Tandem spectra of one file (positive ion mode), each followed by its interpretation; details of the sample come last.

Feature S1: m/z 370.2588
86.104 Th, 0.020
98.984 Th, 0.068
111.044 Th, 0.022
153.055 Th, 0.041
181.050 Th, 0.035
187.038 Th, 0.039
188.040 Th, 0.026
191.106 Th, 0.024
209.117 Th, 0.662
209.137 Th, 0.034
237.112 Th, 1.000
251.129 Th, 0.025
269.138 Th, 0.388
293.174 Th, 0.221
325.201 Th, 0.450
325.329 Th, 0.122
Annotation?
Tentative composition C20H36NO5+. RT = 10.1 min.
Assigned peaks: 325.201: C18H29O5+; 293.174: C17H25O4+; 269.138: C14H21O5+; 209.117: C12H17O3+; 153.055: C8H9O3+

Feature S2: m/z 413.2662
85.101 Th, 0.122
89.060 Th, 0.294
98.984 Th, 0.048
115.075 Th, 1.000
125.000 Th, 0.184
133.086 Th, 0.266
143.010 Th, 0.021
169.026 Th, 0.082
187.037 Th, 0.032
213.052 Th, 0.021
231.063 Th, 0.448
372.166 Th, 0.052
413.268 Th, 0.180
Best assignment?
Tentative composition C19H42O7P+. RT = 10.2 min.
Assigned peaks: 413.268: C19H42O7P+ (precursor); 231.063: C6H16O7P+; 169.026: C4H10O5P+; 133.086: C6H13O3+; 125.000: C2H6O4P+; 115.075: C6H11O2+; 98.984: H4O4P+; 89.060: C4H9O2+; 85.101: C6H13+
Structure candidates for C19H41O7P [M+H]+, most likely first: CCCCCCCCCCCCCOP(=O)(O)OCCOCCOCCO (0.14); CC(C)CCCCCCCCCCOCCOCCOCCOP(=O)(O)O (0.06); 2-[2-(2-tridecoxyethoxy)ethoxy]ethyl dihydrogen phosphate, CCCCCCCCCCCCCOCCOCCOCCOP(=O)(O)O (0.05); (3-hexadecoxy-2-hydroperoxypropyl) dihydrogen phosphate, CCCCCCCCCCCCCCCCOCC(COP(=O)(O)O)OO (0.03); other (0.72)

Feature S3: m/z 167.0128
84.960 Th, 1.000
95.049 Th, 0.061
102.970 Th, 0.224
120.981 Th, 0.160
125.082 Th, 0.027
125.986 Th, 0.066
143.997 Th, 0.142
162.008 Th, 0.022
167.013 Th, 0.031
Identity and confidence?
Likely inorganic or metal-containing ion. RT = 9.8 min

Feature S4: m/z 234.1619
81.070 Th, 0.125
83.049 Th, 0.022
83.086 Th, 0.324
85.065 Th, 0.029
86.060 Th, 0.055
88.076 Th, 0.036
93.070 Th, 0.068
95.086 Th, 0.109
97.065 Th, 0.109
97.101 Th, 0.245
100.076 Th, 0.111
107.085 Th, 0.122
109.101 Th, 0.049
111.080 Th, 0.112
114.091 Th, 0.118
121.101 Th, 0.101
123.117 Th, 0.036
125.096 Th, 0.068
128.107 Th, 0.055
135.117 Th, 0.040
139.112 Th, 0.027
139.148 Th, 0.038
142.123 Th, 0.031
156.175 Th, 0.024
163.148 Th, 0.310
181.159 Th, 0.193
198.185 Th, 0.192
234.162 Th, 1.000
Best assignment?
Tentatively 12-chlorododecanamide, NC(=O)CCCCCCCCCCCCl or a related isomer (C12H24ClNO, [M+H]+). RT = 9.8 min.
Assigned peaks: 234.162: C12H25ClNO+ (precursor); 198.185: C12H24NO+; 156.175: C10H22N+; 142.123: C8H16NO+; 139.148: C10H19+; 128.107: C7H14NO+; 125.096: C8H13O+; 123.117: C9H15+; 121.101: C9H13+; 114.091: C6H12NO+; 111.080: C7H11O+; 109.101: C8H13+; 107.085: C8H11+; 100.076: C5H10NO+; 97.101: C7H13+; 97.065: C6H9O+; 95.086: C7H11+; 93.070: C7H9+; 88.076: C4H10NO+; 86.060: C4H8NO+; 85.065: C5H9O+; 83.086: C6H11+; 83.049: C5H7O+; 81.070: C6H9+
Structure candidates for C12H24ClNO [M+H]+, most likely first: 12-chlorododecanamide, NC(=O)CCCCCCCCCCCCl (0.68); other (0.32)

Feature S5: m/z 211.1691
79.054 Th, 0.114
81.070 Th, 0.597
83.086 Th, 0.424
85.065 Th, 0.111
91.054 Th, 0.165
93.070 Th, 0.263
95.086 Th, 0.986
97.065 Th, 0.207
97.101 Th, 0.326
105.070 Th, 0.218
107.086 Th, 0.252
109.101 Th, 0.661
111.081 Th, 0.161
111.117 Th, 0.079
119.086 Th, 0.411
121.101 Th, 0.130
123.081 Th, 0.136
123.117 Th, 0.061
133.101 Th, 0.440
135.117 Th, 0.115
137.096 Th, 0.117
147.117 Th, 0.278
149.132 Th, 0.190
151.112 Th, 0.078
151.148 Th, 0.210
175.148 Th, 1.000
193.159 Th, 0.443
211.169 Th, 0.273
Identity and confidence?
Probably FA 13:1;O, C13H24O3, as [M+H-H2O]+. RT = 9.4 min.
Assigned peaks: 211.169: C13H23O2+ (precursor); 193.159: C13H21O+; 175.148: C13H19+; 151.148: C11H19+; 151.112: C10H15O+; 149.132: C11H17+; 147.117: C11H15+; 137.096: C9H13O+; 135.117: C10H15+; 133.101: C10H13+; 123.117: C9H15+; 123.081: C8H11O+; 121.101: C9H13+; 111.117: C8H15+; 111.081: C7H11O+; 109.101: C8H13+; 107.086: C8H11+; 105.070: C8H9+; 97.101: C7H13+; 97.065: C6H9O+; 95.086: C7H11+; 93.070: C7H9+; 91.054: C7H7+; 85.065: C5H9O+; 83.086: C6H11+; 81.070: C6H9+; 79.054: C6H7+

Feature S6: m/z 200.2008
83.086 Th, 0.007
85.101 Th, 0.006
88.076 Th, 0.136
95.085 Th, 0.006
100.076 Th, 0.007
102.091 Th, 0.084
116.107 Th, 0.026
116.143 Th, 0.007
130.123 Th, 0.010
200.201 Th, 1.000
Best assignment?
[M+H]+ of C12H25NO; probably Dodecanamide, CCCCCCCCCCCC(N)=O or a near isomer. Likely class: Fatty Acyls. RT = 10.1 min.
Assigned peaks: 200.201: C12H26NO+ (precursor); 130.123: C7H16NO+; 116.143: C7H18N+; 116.107: C6H14NO+; 102.091: C5H12NO+; 100.076: C5H10NO+; 95.085: C7H11+; 88.076: C4H10NO+; 85.101: C6H13+; 83.086: C6H11+
Structure candidates for C12H25NO [M+H]+, most likely first: Dodecanamide, CCCCCCCCCCCC(N)=O (0.82); other (0.18)

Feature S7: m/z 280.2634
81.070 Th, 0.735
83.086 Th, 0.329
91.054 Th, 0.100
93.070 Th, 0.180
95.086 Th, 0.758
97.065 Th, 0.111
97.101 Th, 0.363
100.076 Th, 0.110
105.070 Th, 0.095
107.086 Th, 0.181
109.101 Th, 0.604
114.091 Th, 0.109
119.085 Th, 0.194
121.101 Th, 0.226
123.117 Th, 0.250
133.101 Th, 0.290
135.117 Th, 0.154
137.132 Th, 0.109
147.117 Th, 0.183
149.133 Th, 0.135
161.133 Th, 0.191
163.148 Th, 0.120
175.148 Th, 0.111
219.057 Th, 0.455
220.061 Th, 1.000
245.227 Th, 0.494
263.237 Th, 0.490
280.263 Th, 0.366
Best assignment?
The ion is C18H34NO+. RT = 10.1 min.
Assigned peaks: 280.263: C18H34NO+ (precursor); 263.237: C18H31O+; 245.227: C18H29+; 163.148: C12H19+; 149.133: C11H17+; 147.117: C11H15+; 137.132: C10H17+; 135.117: C10H15+; 133.101: C10H13+; 123.117: C9H15+; 121.101: C9H13+; 119.085: C9H11+; 114.091: C6H12NO+; 109.101: C8H13+; 107.086: C8H11+; 105.070: C8H9+; 100.076: C5H10NO+; 97.101: C7H13+; 97.065: C6H9O+; 95.086: C7H11+; 93.070: C7H9+; 91.054: C7H7+; 83.086: C6H11+; 81.070: C6H9+

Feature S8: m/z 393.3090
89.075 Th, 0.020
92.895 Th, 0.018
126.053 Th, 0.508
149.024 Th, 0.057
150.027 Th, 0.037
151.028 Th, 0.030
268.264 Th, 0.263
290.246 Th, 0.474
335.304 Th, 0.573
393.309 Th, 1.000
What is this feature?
[M+Na]+ of C21H42N2O3; probably Myristamidopropyl betaine, CCCCCCCCCCCCCC(=O)NCCC[N+](C)(C)CC(=O)[O-] or a near isomer. Likely class: Carboxylic acids and derivatives. RT = 9.7 min.
Assigned peaks: 393.309: C21H42N2NaO3+ (precursor); 335.304: C19H40N2NaO+; 290.246: C17H33NNaO+; 268.264: C17H34NO+; 126.053: C4H9NNaO2+
Structure candidates for C21H42N2O3 [M+Na]+, most likely first: Myristamidopropyl betaine, CCCCCCCCCCCCCC(=O)NCCC[N+](C)(C)CC(=O)[O-] (0.74); other (0.26)

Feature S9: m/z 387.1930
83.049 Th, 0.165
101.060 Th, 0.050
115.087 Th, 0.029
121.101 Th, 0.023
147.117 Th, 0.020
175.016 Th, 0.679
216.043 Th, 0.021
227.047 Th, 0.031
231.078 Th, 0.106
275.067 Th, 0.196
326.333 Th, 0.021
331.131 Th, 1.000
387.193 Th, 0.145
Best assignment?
Tentative composition C21H27N2O5+. RT = 9.6 min

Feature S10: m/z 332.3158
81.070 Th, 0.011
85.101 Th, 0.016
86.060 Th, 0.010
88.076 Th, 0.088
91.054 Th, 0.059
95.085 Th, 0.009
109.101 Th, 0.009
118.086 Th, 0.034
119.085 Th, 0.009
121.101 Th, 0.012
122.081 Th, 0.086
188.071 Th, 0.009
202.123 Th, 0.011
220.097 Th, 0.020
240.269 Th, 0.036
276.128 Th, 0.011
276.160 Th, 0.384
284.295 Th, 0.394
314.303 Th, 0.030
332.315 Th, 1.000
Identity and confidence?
Tentative composition C19H42NO3+. RT = 10.1 min.
Assigned peaks: 332.315: C19H42NO3+ (precursor); 284.295: C18H38NO+; 240.269: C16H34N+; 122.081: C4H12NO3+; 118.086: C5H12NO2+; 91.054: C7H7+; 88.076: C4H10NO+; 85.101: C6H13+

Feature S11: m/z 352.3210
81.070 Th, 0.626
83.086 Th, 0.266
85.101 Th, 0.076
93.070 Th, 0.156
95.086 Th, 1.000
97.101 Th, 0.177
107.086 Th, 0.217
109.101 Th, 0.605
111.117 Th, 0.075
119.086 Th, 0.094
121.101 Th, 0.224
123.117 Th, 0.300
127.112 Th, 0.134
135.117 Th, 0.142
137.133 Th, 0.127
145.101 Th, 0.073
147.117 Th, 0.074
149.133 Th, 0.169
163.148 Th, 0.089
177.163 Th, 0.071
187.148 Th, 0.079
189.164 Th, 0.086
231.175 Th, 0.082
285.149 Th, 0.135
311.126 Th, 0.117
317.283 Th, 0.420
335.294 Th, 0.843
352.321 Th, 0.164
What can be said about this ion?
A weak lead: FA 22:3, C22H38O2, [M+NH4]+. RT = 9.9 min.
Assigned peaks: 352.321: C22H42NO2+ (precursor); 335.294: C22H39O2+; 317.283: C22H37O+; 189.164: C14H21+; 187.148: C14H19+; 177.163: C13H21+; 163.148: C12H19+; 149.133: C11H17+; 147.117: C11H15+; 145.101: C11H13+; 137.133: C10H17+; 135.117: C10H15+; 127.112: C8H15O+; 123.117: C9H15+; 121.101: C9H13+; 119.086: C9H11+; 111.117: C8H15+; 109.101: C8H13+; 107.086: C8H11+; 97.101: C7H13+; 95.086: C7H11+; 93.070: C7H9+; 85.101: C6H13+; 83.086: C6H11+; 81.070: C6H9+

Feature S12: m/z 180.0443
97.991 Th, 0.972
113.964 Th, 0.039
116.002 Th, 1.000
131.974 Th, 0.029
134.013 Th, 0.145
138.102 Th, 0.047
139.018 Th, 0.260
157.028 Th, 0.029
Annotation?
Likely calcium adduct ion: CaC6H10N3O+. RT = 9.7 min

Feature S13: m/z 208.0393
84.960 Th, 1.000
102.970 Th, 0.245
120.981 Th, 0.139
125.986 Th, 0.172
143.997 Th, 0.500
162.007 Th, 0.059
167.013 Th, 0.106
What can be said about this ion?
Likely calcium adduct ion: CaC7H10N3O2+. RT = 9.6 min

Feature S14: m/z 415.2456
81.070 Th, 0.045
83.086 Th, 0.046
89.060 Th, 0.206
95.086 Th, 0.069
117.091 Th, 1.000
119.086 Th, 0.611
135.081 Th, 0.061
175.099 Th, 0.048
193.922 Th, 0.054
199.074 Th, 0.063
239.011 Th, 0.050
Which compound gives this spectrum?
Ion C18H40O8P+, likely [M+H]+ of C18H39O8P; structure open. Likely class: Organic phosphoric acids and derivatives. This ion alone may not settle the call. RT = 9.9 min.
Assigned peaks: 199.074: C6H16O5P+; 135.081: C9H11O+; 119.086: C9H11+; 117.091: C6H13O2+; 95.086: C7H11+; 89.060: C4H9O2+; 83.086: C6H11+; 81.070: C6H9+

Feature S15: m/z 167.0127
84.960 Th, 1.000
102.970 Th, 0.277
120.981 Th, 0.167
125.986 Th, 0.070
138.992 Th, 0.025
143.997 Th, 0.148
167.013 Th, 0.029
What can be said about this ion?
Likely inorganic or metal-containing ion. RT = 9.4 min

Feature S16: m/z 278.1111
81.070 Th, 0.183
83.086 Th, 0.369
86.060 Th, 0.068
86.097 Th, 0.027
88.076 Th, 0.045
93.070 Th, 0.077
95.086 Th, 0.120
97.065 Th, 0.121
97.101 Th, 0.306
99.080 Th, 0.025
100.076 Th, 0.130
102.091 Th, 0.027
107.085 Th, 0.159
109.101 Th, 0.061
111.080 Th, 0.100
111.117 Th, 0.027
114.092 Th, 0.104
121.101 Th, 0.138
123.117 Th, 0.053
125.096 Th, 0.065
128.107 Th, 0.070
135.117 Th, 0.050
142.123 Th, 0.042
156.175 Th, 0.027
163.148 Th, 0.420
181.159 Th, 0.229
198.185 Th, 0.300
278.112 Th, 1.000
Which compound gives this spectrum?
Ion C12H25BrNO+, likely [M+H]+ of C12H24BrNO; structure open. RT = 10.0 min.
Assigned peaks: 278.112: C12H25BrNO+ (precursor); 198.185: C12H24NO+; 156.175: C10H22N+; 142.123: C8H16NO+; 135.117: C10H15+; 128.107: C7H14NO+; 125.096: C8H13O+; 123.117: C9H15+; 121.101: C9H13+; 114.092: C6H12NO+; 111.117: C8H15+; 111.080: C7H11O+; 109.101: C8H13+; 107.085: C8H11+; 102.091: C5H12NO+; 100.076: C5H10NO+; 99.080: C6H11O+; 97.101: C7H13+; 97.065: C6H9O+; 95.086: C7H11+; 93.070: C7H9+; 88.076: C4H10NO+; 86.097: C5H12N+; 86.060: C4H8NO+; 83.086: C6H11+; 81.070: C6H9+
Structure candidates for C12H24BrNO [M+H]+, most likely first: 12-bromododecanamide, NC(=O)CCCCCCCCCCCBr (0.37); other (0.63)

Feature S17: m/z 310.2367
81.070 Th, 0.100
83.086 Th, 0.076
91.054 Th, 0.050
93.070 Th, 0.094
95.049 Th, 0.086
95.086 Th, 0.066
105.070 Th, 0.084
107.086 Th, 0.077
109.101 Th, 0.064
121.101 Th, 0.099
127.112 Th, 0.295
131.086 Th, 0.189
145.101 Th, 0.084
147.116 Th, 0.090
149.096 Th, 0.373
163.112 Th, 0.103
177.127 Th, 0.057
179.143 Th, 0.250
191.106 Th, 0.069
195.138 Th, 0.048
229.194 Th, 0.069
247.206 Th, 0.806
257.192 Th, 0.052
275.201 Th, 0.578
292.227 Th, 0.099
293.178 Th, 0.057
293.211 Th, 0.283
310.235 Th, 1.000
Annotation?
Losses from the precursor: NH3 to 293.211, H2O to 292.227, H2O + NH3 to 275.201. Candidate ion formulas, none certain: C18H32NO3+ 0.90. Under C18H32NO3+: fragment formulas: 293.211 C18H29O3+, 292.227 C18H30NO2+, 275.201 C18H27O2+, 247.206 C17H27O+, 229.194 C17H25+, 195.138 C12H19O2+, 179.143 C12H19O+, 177.127 C12H17O+, 163.112 C11H15O+, 149.096 C10H13O+, 147.116 C11H15+, 145.101 C11H13+, 131.086 C10H11+, 127.112 C8H15O+, 121.101 C9H13+, 109.101 C8H13+, 107.086 C8H11+, 105.070 C8H9+, 95.086 C7H11+, 95.049 C6H7O+, 93.070 C7H9+, 91.054 C7H7+, 83.086 C6H11+, 81.070 C6H9+. RT = 9.9 min

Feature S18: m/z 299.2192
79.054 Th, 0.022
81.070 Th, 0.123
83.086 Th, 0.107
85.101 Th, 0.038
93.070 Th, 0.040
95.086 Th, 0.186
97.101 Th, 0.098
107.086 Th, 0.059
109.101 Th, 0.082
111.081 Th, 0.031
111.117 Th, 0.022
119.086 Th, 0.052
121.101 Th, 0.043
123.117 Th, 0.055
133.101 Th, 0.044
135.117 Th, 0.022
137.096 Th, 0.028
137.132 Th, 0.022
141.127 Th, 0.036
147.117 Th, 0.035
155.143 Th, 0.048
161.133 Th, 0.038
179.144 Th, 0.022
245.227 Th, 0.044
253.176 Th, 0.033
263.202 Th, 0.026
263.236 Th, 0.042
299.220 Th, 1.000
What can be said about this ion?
Tentatively 2-[2-(2-nonoxyethoxy)ethoxy]ethanol, CCCCCCCCCOCCOCCOCCO (C15H32O4, [M+Na]+). This ion alone may not settle the call. RT = 10.1 min.
Assigned peaks: 299.220: C15H32NaO4+ (precursor); 161.133: C12H17+; 155.143: C10H19O+; 147.117: C11H15+; 141.127: C9H17O+; 137.132: C10H17+; 137.096: C9H13O+; 135.117: C10H15+; 133.101: C10H13+; 123.117: C9H15+; 121.101: C9H13+; 119.086: C9H11+; 111.117: C8H15+; 111.081: C7H11O+; 109.101: C8H13+; 107.086: C8H11+; 97.101: C7H13+; 95.086: C7H11+; 93.070: C7H9+; 85.101: C6H13+; 83.086: C6H11+; 81.070: C6H9+; 79.054: C6H7+

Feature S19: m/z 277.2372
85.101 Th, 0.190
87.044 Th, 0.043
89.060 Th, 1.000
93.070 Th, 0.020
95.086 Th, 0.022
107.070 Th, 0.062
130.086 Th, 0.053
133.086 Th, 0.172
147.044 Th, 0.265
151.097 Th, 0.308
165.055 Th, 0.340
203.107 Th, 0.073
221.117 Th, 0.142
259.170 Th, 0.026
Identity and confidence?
Tentatively 2-[2-(2-nonoxyethoxy)ethoxy]ethanol, CCCCCCCCCOCCOCCOCCO (C15H32O4, [M+H]+). Likely class: Organooxygen compounds. RT = 10.0 min.
Assigned peaks: 151.097: C6H15O4+; 107.070: C4H11O3+; 87.044: C4H7O2+; 85.101: C6H13+
Structure candidates for C15H32O4 [M+H]+, most likely first: 2-[2-(2-nonoxyethoxy)ethoxy]ethanol, CCCCCCCCCOCCOCCOCCO (0.62); other (0.38)

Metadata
Source given for the study: environmental samples
Mass spectrometer: Q Exactive
Sample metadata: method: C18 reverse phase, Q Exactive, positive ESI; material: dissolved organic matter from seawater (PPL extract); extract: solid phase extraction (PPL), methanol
Dataset: Lab ETNP 2017 and 2018
Accession: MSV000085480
